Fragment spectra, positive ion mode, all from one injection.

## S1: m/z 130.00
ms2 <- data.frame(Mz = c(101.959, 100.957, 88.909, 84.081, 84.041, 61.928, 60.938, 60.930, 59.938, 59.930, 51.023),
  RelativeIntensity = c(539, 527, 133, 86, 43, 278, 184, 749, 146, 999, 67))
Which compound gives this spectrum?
Likely inorganic or metal-containing ion. Confidence 0.80. Retention time: 14.1 min.

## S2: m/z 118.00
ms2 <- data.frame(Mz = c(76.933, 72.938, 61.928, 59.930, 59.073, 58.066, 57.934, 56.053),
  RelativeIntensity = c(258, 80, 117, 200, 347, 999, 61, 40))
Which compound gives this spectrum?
Likely inorganic or metal-containing ion. This scan alone may not settle the call. Confidence 0.78. Retention time: 14.1 min.

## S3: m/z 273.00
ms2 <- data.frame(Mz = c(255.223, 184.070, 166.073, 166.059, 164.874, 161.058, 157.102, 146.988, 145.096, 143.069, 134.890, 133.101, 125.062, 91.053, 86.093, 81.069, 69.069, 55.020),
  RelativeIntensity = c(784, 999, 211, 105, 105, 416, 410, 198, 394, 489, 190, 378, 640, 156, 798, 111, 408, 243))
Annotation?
Likely inorganic or metal-containing ion. This scan alone may not settle the call. Confidence 0.78. Retention time: 14.1 min.

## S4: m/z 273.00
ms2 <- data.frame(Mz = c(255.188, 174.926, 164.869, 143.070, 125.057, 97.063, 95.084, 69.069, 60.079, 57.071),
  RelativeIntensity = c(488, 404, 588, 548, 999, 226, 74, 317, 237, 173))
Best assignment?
Likely inorganic or metal-containing ion. This scan alone may not settle the call. Confidence 0.78. Retention time: 14.1 min.

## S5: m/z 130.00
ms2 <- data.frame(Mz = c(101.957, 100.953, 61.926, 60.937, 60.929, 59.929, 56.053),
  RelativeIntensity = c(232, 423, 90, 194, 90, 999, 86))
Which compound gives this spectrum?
Likely inorganic or metal-containing ion. Confidence 0.80. Retention time: 14.1 min.

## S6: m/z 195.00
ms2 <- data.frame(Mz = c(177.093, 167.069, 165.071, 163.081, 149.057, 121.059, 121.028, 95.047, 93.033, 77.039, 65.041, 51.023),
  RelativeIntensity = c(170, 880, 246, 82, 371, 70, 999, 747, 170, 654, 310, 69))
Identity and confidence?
Small ions: 121.028 C7H5O2+. Formula: undetermined. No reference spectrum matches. Retention time: 14.1 min.

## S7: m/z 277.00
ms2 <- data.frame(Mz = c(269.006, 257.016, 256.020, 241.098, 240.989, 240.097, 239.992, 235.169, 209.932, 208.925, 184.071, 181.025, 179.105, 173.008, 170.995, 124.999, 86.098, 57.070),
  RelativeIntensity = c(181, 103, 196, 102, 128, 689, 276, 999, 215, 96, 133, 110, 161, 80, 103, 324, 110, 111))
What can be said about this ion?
Small ions: 173.008 C6H5O6+, 57.070 C4H9+. Formula: undetermined. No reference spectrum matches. Retention time: 14.1 min.

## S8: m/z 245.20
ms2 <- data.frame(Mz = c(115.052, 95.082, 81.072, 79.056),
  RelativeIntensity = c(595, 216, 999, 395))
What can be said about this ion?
Likely inorganic or metal-containing ion. This scan alone may not settle the call. Confidence 0.78. Retention time: 14.1 min.

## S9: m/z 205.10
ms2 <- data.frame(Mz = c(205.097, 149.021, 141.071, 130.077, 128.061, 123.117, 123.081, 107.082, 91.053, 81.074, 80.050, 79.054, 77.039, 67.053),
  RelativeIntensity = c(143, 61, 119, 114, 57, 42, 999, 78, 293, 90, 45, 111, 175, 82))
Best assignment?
Small ions: 79.054 C6H7+, 77.039 C6H5+. Formula: undetermined. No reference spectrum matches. Retention time: 14.1 min.

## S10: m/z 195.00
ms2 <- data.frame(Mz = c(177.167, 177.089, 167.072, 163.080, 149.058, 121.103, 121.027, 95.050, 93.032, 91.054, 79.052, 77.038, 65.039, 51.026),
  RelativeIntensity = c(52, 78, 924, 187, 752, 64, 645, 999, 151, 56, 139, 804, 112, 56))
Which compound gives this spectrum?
Formula: undetermined. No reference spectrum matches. Retention time: 14.1 min.

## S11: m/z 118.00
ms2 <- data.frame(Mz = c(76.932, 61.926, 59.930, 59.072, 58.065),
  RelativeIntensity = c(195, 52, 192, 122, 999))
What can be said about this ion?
Likely inorganic or metal-containing ion. This scan alone may not settle the call. Confidence 0.77. Retention time: 14.1 min.

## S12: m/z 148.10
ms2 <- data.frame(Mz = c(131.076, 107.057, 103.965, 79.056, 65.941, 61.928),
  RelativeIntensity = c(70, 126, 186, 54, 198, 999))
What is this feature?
Likely inorganic or metal-containing ion. This scan alone may not settle the call. Confidence 0.78. Retention time: 14.1 min.

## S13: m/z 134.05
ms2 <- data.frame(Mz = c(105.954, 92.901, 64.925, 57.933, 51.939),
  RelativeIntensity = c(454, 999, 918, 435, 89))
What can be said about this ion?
Likely inorganic or metal-containing ion. Confidence 0.80. Retention time: 14.1 min.

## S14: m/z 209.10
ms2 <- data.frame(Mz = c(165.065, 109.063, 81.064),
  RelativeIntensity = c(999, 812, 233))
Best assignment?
Likely inorganic or metal-containing ion. This scan alone may not settle the call. Confidence 0.78. Retention time: 14.1 min.

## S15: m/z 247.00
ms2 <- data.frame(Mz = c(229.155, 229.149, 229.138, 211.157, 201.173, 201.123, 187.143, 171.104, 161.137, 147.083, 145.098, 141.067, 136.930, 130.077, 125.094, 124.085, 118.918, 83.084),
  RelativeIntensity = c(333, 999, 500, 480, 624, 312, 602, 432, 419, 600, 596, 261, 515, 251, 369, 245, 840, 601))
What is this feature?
Likely inorganic or metal-containing ion. This scan alone may not settle the call. Confidence 0.78. Retention time: 14.1 min.

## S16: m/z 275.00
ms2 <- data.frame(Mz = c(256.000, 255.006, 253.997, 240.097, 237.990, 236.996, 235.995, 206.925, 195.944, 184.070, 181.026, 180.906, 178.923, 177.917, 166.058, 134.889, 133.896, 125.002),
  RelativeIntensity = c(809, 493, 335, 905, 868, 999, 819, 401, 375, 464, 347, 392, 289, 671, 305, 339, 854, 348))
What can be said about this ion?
Formula: undetermined. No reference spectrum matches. Retention time: 14.1 min.

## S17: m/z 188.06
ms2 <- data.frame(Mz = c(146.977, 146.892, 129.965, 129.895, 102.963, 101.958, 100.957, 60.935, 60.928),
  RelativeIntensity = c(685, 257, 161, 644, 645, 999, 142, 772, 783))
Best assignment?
Likely inorganic or metal-containing ion. This scan alone may not settle the call. Confidence 0.78. Retention time: 14.1 min.

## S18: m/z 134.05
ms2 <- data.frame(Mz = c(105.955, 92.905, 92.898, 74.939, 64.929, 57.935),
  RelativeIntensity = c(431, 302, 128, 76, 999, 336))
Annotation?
Likely inorganic or metal-containing ion. Confidence 0.80. Retention time: 14.1 min.

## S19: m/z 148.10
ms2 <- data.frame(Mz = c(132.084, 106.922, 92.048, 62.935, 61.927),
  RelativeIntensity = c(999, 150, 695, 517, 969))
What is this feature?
Likely inorganic or metal-containing ion. This scan alone may not settle the call. Confidence 0.78. Retention time: 14.1 min.

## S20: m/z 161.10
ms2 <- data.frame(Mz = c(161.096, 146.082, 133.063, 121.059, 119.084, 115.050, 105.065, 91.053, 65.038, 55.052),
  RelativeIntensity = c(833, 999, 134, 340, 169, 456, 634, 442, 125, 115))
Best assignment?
Formula: undetermined. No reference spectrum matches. Retention time: 14.1 min.

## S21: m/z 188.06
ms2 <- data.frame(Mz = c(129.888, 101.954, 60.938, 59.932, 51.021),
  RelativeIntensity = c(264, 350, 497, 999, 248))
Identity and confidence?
Likely inorganic or metal-containing ion. This scan alone may not settle the call. Confidence 0.78. Retention time: 14.1 min.

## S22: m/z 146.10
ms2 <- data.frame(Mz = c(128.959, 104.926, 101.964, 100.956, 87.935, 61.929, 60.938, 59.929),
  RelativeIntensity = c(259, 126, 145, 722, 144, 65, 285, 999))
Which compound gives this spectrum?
Likely inorganic or metal-containing ion. Confidence 0.80. Retention time: 14.1 min.

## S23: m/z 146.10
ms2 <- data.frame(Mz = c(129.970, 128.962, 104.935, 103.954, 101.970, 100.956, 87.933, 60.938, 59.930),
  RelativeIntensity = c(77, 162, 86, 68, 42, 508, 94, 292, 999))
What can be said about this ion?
Likely inorganic or metal-containing ion. Confidence 0.80. Retention time: 14.1 min.

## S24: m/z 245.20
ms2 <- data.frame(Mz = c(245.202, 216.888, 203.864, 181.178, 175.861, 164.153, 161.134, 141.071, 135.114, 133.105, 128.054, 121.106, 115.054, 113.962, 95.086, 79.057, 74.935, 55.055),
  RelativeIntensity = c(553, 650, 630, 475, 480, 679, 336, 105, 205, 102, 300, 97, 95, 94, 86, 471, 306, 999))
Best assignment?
Likely inorganic or metal-containing ion. This scan alone may not settle the call. Confidence 0.78. Retention time: 14.2 min.

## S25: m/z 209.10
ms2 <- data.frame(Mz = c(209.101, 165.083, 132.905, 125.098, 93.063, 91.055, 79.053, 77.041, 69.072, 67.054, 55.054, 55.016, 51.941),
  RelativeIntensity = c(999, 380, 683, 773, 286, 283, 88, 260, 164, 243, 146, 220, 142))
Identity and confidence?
Likely inorganic or metal-containing ion. This scan alone may not settle the call. Confidence 0.78. Retention time: 14.2 min.

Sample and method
Organism or sample type: Mus musculus
Acquired on: ABI Sciex 5600 TripleTOF
Treatment: none (chow diet)
Genotype: wild type
Material: serum
Sample: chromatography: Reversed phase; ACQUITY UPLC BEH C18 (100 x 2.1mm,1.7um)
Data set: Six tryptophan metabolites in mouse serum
